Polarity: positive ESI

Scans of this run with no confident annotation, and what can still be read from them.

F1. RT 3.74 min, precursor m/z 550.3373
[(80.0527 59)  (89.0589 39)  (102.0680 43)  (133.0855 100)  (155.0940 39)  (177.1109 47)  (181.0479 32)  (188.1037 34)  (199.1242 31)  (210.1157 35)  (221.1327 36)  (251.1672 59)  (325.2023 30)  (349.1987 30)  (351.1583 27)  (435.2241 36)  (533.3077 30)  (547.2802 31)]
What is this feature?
Fragments with one fitting formula: 133.0855 C6H13O3+, 89.0589 C4H9O2+. Commonly read as 133.0855 (polyethylene glycol unit), 89.0589 (polyethylene glycol unit), though other structures fit.

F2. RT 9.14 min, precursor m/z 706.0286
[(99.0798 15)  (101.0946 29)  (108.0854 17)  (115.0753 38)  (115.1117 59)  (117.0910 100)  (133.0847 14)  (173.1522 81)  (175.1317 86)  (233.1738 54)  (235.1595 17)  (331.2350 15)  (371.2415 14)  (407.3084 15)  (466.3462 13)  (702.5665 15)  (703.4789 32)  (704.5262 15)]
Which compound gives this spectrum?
Fragments with one fitting formula: 117.0910 C6H13O2+, 115.1117 C7H15O+, 115.0753 C6H11O2+.

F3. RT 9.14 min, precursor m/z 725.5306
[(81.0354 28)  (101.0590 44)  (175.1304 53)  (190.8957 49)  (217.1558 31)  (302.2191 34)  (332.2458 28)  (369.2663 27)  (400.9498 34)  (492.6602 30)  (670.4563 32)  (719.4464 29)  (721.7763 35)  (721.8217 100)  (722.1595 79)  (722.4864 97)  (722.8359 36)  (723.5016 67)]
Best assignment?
No confident match or formula.

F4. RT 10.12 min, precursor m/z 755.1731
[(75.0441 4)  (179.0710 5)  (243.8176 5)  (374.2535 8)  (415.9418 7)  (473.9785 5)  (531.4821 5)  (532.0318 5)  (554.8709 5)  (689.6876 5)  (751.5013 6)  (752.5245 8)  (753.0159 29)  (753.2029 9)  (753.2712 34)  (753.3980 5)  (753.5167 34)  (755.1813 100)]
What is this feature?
Fragments with one fitting formula: 75.0441 C3H7O2+.

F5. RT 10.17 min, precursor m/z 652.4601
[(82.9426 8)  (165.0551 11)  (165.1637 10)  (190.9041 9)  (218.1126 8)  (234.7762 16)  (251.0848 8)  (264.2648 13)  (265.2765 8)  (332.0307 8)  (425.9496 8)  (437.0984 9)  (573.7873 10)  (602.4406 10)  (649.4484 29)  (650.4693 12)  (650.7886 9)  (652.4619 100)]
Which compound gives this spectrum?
Fragments with one fitting formula: 165.1637 C12H21+.
